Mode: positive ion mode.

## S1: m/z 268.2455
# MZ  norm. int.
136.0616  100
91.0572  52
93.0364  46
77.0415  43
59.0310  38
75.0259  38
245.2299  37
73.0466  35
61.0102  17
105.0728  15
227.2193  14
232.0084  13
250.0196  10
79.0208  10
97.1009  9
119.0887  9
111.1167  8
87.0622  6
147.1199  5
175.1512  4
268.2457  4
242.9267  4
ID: Formula: undetermined. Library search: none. RT = 199 s Energy setting: 35.

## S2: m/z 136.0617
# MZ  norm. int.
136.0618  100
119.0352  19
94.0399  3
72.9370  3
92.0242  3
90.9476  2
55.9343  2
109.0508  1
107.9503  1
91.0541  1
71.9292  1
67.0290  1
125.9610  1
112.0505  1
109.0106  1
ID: Composition C5H6N5+; not identified further. This scan alone may not settle the call. RT = 199 s Energy setting: 35.
Fragment ions: 67.0290 = C3H3N2+ loss of C2H3N3; 92.0242 = C4H2N3+ loss of CH4N2; 94.0399 = C4H4N3+ loss of CH2N2; 109.0508 = C4H5N4+ loss of HCN; 119.0352 = C5H3N4+ loss of NH3; 136.0618 = precursor

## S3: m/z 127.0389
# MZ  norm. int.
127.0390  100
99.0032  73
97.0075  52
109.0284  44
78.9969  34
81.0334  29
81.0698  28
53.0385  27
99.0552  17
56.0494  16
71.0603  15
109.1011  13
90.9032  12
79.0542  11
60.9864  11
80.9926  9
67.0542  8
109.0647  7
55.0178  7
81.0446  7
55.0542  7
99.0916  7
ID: Tentative composition C6H7O3+. The spectrum may be mixed. RT = 200 s Energy setting: 35.

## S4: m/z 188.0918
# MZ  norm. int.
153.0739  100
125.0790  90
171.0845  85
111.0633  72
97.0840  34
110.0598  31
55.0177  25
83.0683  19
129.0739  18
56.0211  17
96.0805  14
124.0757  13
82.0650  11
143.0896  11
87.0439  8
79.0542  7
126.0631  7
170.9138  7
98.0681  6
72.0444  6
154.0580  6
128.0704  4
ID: Tentative composition C8H14NO4+. Some main peaks are unassigned, so the spectrum may be mixed. RT = 200 s Energy setting: 35.

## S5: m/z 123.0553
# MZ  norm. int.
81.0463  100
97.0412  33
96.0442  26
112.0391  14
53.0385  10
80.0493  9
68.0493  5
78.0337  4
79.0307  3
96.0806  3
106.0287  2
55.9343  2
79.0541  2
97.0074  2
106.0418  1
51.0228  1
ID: Composition C6H7N2O+; not identified further. Some main peaks are unassigned, so the spectrum may be mixed. RT = 200 s Energy setting: 35.

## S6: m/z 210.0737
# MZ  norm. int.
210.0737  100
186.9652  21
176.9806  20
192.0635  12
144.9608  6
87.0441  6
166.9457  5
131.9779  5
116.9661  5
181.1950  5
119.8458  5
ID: Composition C8H13NNaO4+; not identified further. This scan alone may not settle the call. RT = 200 s Energy setting: 35.

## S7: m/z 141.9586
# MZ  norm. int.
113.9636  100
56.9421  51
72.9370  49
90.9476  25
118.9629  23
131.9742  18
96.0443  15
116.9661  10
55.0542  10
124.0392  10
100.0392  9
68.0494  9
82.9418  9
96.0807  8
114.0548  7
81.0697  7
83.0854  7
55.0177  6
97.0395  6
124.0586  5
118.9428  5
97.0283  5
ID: Likely iron adduct ion: FeC3H4NO2+. RT = 201 s Energy setting: 35.

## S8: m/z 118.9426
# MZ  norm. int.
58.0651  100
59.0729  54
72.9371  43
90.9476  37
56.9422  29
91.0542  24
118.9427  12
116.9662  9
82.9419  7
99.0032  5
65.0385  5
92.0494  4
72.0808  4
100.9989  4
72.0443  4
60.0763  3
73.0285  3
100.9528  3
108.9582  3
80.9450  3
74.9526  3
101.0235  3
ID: Likely iron adduct ion: FeCH3O3+. RT = 201 s Energy setting: 35.

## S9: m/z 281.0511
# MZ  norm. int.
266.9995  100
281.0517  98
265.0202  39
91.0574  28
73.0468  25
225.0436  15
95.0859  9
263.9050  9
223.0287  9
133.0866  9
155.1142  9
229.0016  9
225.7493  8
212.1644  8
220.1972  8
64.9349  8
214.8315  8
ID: Likely siloxane background ion. RT = 201 s Energy setting: 35.

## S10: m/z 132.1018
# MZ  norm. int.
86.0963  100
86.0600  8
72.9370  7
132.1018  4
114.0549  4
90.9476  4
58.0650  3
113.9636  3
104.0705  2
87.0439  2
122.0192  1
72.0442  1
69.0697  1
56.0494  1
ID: Tentatively Isoleucine, CCC(C)C(N)C(=O)O or a related isomer (C6H13NO2, [M+H]+). RT = 201 s Energy setting: 35.
Possible structures for C6H13NO2 [M+H]+ (probability): 0.51 Isoleucine, CCC(C)C(N)C(=O)O; 0.09 Leucine, CC(C)CC(N)C(=O)O; 0.03 Norleucine, CCCCC(N)C(=O)O; 0.37 something else
Fragment ions: 86.0600 = C4H8NO+ loss of C2H6O; 86.0963 = C5H12N+ loss of CH2O2; 132.1018 = precursor

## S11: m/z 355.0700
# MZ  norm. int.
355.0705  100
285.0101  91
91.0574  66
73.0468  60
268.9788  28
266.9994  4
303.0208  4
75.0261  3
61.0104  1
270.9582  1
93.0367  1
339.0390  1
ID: Likely siloxane background ion. RT = 202 s Energy setting: 35.

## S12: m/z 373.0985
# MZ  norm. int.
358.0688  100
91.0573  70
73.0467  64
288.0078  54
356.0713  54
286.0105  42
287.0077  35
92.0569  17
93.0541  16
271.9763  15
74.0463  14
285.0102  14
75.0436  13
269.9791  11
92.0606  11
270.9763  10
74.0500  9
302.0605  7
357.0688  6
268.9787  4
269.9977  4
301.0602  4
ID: Precursor loses NH3 to 356.0713. By mass alone: 93.0541 C3H9O3+, 75.0436 C3H7O2+. Formula: undetermined. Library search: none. RT = 202 s Energy setting: 35.

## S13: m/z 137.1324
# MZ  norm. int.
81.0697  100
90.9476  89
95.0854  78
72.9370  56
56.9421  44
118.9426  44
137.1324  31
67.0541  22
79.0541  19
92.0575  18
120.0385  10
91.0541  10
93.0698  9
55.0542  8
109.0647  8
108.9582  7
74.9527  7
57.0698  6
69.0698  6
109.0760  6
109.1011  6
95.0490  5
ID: Composition C10H17+; not identified further. The spectrum may be mixed. RT = 202 s Energy setting: 35.

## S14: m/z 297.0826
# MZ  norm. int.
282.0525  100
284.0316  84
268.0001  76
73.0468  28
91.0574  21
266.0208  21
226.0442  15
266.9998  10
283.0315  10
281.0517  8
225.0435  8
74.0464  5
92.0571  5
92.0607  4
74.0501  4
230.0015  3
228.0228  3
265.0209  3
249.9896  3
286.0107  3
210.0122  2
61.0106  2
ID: Likely metal adduct ion. RT = 202 s Energy setting: 35.

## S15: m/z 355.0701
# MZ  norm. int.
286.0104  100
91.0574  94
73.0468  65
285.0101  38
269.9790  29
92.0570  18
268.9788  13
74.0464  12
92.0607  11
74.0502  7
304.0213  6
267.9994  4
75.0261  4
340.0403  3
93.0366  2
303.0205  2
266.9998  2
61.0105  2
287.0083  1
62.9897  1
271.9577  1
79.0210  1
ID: Likely siloxane background ion. This scan alone may not settle the call. RT = 202 s Energy setting: 35.

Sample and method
Source: Homo sapiens
Instrument: Thermo Orbitrap Fusion Lumos Tribrid
Study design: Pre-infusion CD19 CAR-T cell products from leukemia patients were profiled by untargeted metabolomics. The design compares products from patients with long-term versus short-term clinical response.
Material: pre-infusion CD19 CAR-T cells
Method: reversed-phase positive mode
Clinical group: leukemia
Sample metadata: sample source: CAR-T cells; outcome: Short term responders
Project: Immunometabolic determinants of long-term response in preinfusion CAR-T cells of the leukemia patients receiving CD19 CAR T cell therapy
